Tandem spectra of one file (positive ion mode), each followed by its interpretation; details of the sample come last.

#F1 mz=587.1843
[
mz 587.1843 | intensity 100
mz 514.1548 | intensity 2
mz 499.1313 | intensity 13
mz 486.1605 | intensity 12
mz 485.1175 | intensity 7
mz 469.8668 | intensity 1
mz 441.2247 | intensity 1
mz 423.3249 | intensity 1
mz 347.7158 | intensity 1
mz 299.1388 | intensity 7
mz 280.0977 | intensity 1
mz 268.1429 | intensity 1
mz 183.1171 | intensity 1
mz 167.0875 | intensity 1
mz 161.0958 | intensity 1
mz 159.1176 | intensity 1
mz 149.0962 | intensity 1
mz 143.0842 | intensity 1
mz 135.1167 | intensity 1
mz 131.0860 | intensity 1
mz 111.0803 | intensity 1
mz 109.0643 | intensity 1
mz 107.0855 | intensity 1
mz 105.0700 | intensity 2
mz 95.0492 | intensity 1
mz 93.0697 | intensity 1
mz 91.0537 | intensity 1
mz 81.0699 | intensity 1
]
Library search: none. Formula: undetermined. Small ions: 149.0962 C10H13O+, 135.1167 C10H15+, 111.0803 C7H11O+, 109.0643 C7H9O+, 107.0855 C8H11+, 105.0700 C8H9+, 95.0492 C6H7O+, 93.0697 C7H9+, 91.0537 C7H7+, 81.0699 C6H9+. Observed at 499 s.

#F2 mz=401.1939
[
mz 401.1929 | intensity 100 | annotation precursor
mz 383.2219 | intensity 7
mz 383.1819 | intensity 3 | annotation C21H28NaO5+ (H2O lost)
mz 365.2088 | intensity 5
mz 338.2027 | intensity 5
mz 213.1276 | intensity 3 | annotation C15H17O+
mz 203.1063 | intensity 3 | annotation C13H15O2+
mz 187.1115 | intensity 3 | annotation C13H15O+
mz 173.1318 | intensity 3 | annotation C13H17+
mz 157.1011 | intensity 3 | annotation C12H13+
mz 149.0960 | intensity 7 | annotation C10H13O+
mz 145.1014 | intensity 6 | annotation C11H13+
mz 135.0804 | intensity 9 | annotation C9H11O+
mz 133.1008 | intensity 6 | annotation C10H13+
mz 125.0961 | intensity 3 | annotation C8H13O+
mz 121.1012 | intensity 6 | annotation C9H13+
mz 121.0646 | intensity 3 | annotation C8H9O+
mz 119.0854 | intensity 8 | annotation C9H11+
mz 111.0804 | intensity 3 | annotation C7H11O+
mz 109.1012 | intensity 6 | annotation C8H13+
mz 109.0647 | intensity 9 | annotation C7H9O+
mz 107.0853 | intensity 8 | annotation C8H11+
mz 105.0698 | intensity 5 | annotation C8H9+
mz 95.0853 | intensity 9 | annotation C7H11+
mz 95.0490 | intensity 5 | annotation C6H7O+
mz 93.0698 | intensity 5 | annotation C7H9+
mz 91.0542 | intensity 3 | annotation C7H7+
mz 85.0647 | intensity 5 | annotation C5H9O+
]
Best ion formula, uncertain: C21H30NaO6+. Another ion of the same compound would help confirm this. Observed at 515 s.

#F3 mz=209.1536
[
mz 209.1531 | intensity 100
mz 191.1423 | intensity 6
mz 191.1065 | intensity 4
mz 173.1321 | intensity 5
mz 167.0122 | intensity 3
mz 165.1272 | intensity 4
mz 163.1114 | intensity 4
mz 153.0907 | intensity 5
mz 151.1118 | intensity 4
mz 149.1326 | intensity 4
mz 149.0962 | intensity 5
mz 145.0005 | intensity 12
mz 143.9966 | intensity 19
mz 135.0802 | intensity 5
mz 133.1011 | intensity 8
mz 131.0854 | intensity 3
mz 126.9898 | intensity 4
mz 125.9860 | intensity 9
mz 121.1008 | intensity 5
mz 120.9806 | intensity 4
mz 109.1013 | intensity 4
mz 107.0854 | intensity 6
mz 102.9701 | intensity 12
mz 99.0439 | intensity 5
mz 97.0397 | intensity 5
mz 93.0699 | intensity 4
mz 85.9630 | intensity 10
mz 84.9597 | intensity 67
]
Ion formula C13H21O2+; adduct and structure open. A better scan would help confirm this. Some main peaks are unassigned, so the spectrum may be mixed. Observed at 542 s.

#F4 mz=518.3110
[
mz 500.3032 | intensity 100
mz 474.2554 | intensity 15
mz 440.2798 | intensity 32 | annotation C27H38NO4+ (C2H6O3 lost)
mz 422.2680 | intensity 11 | annotation C27H36NO3+ (C2H8O4 lost)
mz 194.1161 | intensity 10
mz 184.0729 | intensity 18 | annotation C9H12O4+•
mz 173.0958 | intensity 10 | annotation C12H13O+
mz 161.0960 | intensity 11 | annotation C11H13O+
mz 159.1164 | intensity 10 | annotation C12H15+
mz 149.0958 | intensity 19 | annotation C10H13O+
mz 145.1011 | intensity 11 | annotation C11H13+
mz 140.0704 | intensity 32 | annotation C7H10NO2+
mz 135.1164 | intensity 9 | annotation C10H15+
mz 135.0802 | intensity 11 | annotation C9H11O+
mz 133.1010 | intensity 13 | annotation C10H13+
mz 131.0855 | intensity 17 | annotation C10H11+
mz 121.1010 | intensity 14 | annotation C9H13+
mz 121.0646 | intensity 10 | annotation C8H9O+
mz 119.0853 | intensity 13 | annotation C9H11+
mz 109.1009 | intensity 17 | annotation C8H13+
mz 107.0855 | intensity 14 | annotation C8H11+
mz 104.1069 | intensity 25 | annotation C5H14NO+
mz 97.0647 | intensity 60 | annotation C6H9O+
mz 95.0854 | intensity 20 | annotation C7H11+
mz 95.0493 | intensity 11 | annotation C6H7O+
mz 93.0698 | intensity 13 | annotation C7H9+
mz 82.0652 | intensity 30 | annotation C5H8N+
mz 80.0495 | intensity 47 | annotation C5H6N+
]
Ion formula C29H44NO7+; adduct and structure open. Observed at 570 s.

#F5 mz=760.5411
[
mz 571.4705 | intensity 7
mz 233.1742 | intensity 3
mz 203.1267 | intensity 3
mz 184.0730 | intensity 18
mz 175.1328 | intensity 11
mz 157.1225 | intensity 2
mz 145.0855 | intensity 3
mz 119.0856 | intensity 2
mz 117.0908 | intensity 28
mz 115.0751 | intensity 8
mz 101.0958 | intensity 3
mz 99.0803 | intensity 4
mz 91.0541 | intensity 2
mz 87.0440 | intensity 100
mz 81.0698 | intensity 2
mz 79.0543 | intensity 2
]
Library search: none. Formula: undetermined. Small ions: 117.0908 C6H13O2+, 115.0751 C6H11O2+, 87.0440 C4H7O2+. Observed at 622 s.

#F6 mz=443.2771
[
mz 443.2814 | intensity 13
mz 299.1606 | intensity 4 | annotation C12H28O6P+
mz 199.0723 | intensity 10 | annotation C6H16O5P+
mz 197.1321 | intensity 3
mz 159.1167 | intensity 5 | annotation C12H15+
mz 147.1164 | intensity 5 | annotation C11H15+
mz 145.1220 | intensity 44 | annotation C8H17O2+
mz 137.0958 | intensity 3
mz 135.1165 | intensity 4 | annotation C10H15+
mz 135.0800 | intensity 3
mz 133.1007 | intensity 6 | annotation C10H13+
mz 123.1165 | intensity 4 | annotation C9H15+
mz 123.0801 | intensity 4 | annotation C8H11O+
mz 121.1008 | intensity 6 | annotation C9H13+
mz 121.0645 | intensity 3
mz 119.0851 | intensity 7 | annotation C9H11+
mz 111.0801 | intensity 3
mz 109.1011 | intensity 8 | annotation C8H13+
mz 109.0647 | intensity 4 | annotation C7H9O+
mz 107.0853 | intensity 6 | annotation C8H11+
mz 105.0700 | intensity 5 | annotation C8H9+
mz 101.0958 | intensity 8 | annotation C6H13O+
mz 98.9840 | intensity 4 | annotation H4O4P+
mz 95.0853 | intensity 9 | annotation C7H11+
mz 93.0695 | intensity 8 | annotation C7H9+
mz 89.0596 | intensity 100 | annotation C4H9O2+
mz 83.0855 | intensity 7 | annotation C6H11+
mz 81.0698 | intensity 7 | annotation C6H9+
]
Best ion formula, uncertain: C20H44O8P+. Observed at 624 s.

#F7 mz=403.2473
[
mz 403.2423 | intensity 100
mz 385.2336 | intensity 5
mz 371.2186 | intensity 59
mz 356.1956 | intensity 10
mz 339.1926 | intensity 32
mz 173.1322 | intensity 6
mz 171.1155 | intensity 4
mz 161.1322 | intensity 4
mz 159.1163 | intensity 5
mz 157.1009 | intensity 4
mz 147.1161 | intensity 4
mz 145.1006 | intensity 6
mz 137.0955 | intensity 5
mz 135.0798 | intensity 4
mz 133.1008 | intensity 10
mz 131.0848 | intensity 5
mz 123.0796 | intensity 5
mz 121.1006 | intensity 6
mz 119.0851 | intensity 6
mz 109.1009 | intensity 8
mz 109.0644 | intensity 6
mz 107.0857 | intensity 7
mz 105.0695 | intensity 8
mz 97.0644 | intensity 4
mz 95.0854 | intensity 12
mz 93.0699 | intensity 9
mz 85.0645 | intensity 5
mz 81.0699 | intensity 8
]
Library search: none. Formula: undetermined. Small ions: 173.1322 C13H17+, 161.1322 C12H17+, 159.1163 C12H15+, 157.1009 C12H13+, 147.1161 C11H15+, 145.1006 C11H13+, 137.0955 C9H13O+, 135.0798 C9H11O+, 133.1008 C10H13+, 131.0848 C10H11+, 121.1006 C9H13+, 119.0851 C9H11+, 109.1009 C8H13+, 109.0644 C7H9O+, 107.0857 C8H11+, 105.0695 C8H9+, 97.0644 C6H9O+, 95.0854 C7H11+, 93.0699 C7H9+, 85.0645 C5H9O+, 81.0699 C6H9+. Observed at 630 s.

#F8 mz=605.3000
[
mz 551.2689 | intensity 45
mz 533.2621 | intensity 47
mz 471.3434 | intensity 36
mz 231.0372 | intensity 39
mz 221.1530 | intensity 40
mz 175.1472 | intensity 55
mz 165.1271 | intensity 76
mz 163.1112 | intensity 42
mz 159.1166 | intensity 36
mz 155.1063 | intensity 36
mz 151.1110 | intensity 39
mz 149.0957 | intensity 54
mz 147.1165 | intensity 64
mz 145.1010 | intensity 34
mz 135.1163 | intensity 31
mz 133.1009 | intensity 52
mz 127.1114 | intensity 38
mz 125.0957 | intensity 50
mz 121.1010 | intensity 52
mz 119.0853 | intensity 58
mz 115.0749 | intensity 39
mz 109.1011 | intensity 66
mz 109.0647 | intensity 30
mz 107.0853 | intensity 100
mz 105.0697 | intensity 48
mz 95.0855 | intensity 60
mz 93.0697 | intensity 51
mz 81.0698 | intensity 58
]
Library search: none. Formula: undetermined. Losses from the precursor: 3 H2O to 551.2689. Small ions: 165.1271 C11H17O+, 163.1112 C11H15O+, 159.1166 C12H15+, 155.1063 C9H15O2+, 149.0957 C10H13O+, 147.1165 C11H15+, 145.1010 C11H13+, 135.1163 C10H15+, 133.1009 C10H13+, 127.1114 C8H15O+, 125.0957 C8H13O+, 121.1010 C9H13+, 119.0853 C9H11+, 115.0749 C6H11O2+, 109.1011 C8H13+, 109.0647 C7H9O+, 107.0853 C8H11+, 105.0697 C8H9+, 95.0855 C7H11+, 93.0697 C7H9+, 81.0698 C6H9+. Observed at 658 s.

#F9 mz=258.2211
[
mz 258.2212 | intensity 22 | annotation precursor
mz 148.1118 | intensity 100 | annotation C10H14N+
mz 106.0650 | intensity 37 | annotation C7H8N+
]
C18H28N+; most likely C18H27N as [M+H]+. No structure assigned. Observed at 701 s.

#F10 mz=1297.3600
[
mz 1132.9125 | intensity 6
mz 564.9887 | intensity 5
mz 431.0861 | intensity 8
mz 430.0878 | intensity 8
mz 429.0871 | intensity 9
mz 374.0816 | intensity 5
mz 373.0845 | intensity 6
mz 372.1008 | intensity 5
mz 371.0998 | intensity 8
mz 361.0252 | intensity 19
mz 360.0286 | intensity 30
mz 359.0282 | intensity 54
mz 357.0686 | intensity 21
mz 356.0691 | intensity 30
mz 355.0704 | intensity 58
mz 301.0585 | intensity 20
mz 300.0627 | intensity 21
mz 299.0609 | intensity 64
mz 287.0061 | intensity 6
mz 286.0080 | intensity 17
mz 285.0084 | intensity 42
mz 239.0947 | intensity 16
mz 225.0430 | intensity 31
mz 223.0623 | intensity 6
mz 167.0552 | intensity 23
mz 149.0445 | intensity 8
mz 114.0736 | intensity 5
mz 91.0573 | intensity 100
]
Reads as siloxane background ion. Observed at 723 s.

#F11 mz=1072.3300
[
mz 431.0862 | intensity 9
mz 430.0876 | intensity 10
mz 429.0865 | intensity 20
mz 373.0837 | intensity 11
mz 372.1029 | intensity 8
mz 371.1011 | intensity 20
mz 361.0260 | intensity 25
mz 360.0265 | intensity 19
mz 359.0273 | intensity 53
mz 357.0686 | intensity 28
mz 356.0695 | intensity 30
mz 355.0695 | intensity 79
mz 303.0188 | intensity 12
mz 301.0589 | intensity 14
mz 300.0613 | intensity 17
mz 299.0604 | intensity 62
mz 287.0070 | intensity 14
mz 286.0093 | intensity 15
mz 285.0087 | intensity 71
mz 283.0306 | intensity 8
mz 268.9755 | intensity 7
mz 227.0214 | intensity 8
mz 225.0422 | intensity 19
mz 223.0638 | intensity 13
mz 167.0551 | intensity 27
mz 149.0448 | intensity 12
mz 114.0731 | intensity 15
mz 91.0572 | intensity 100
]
Reads as siloxane background ion. Observed at 745 s.

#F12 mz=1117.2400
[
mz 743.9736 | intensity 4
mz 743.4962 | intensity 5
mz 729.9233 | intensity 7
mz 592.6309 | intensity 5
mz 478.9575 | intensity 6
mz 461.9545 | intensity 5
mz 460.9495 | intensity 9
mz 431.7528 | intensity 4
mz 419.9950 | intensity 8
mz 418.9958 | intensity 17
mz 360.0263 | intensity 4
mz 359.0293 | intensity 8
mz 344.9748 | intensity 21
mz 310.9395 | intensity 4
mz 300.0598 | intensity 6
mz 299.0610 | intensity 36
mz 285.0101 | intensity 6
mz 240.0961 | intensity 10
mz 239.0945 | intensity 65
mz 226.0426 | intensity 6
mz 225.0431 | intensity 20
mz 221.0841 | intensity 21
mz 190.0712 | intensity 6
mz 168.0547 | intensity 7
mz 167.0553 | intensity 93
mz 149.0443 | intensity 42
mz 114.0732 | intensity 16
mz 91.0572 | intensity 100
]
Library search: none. Formula: undetermined. Small ions: 168.0547 C10H6N3+, 149.0443 C5H9O5+. Observed at 750 s.

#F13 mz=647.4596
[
mz 647.4600 | intensity 100 | annotation precursor
mz 560.4288 | intensity 14
mz 497.0281 | intensity 3
mz 461.4709 | intensity 16 | annotation C32H61O+
mz 452.1581 | intensity 3
mz 443.4626 | intensity 4
mz 410.4845 | intensity 3
mz 407.2505 | intensity 12 | annotation C20H36N2NaO5+
mz 284.2671 | intensity 3
mz 187.1354 | intensity 3 | annotation C13H17N+•
mz 161.9531 | intensity 3
mz 128.0312 | intensity 4 | annotation C3H7NNaO3+
mz 123.1167 | intensity 5 | annotation C9H15+
mz 109.1009 | intensity 10 | annotation C8H13+
mz 97.1011 | intensity 6 | annotation C7H13+
mz 95.0853 | intensity 10 | annotation C7H11+
mz 83.0852 | intensity 3 | annotation C6H11+
mz 81.0699 | intensity 16 | annotation C6H9+
mz 78.9347 | intensity 3
]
Best ion formula, uncertain: C35H64N2NaO7+. Observed at 750 s.

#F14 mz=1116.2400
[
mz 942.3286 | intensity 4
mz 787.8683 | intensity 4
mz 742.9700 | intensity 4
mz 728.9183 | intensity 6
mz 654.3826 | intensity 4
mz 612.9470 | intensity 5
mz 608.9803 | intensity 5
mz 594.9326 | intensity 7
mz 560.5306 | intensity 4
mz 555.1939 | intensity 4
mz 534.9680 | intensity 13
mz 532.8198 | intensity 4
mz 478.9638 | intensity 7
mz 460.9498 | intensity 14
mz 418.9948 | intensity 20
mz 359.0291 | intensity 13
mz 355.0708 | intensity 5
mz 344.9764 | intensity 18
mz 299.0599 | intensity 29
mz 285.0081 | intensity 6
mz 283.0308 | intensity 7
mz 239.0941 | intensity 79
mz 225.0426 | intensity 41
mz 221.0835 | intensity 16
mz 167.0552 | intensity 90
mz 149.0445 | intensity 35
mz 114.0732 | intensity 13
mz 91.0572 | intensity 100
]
Reads as siloxane background ion. Observed at 756 s.

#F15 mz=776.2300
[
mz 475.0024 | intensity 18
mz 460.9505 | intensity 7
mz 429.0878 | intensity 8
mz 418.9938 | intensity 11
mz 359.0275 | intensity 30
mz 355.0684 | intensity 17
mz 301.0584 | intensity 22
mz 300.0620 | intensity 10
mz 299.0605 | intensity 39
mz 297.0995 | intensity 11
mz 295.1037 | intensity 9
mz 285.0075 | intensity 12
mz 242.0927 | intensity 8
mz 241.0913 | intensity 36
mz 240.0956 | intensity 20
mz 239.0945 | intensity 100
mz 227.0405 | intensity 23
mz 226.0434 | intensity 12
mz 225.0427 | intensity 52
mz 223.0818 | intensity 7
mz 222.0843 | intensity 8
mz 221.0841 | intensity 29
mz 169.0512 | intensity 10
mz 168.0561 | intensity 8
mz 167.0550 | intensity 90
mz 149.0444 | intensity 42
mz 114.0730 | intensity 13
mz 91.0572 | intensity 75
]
Reads as siloxane background ion. Observed at 766 s.
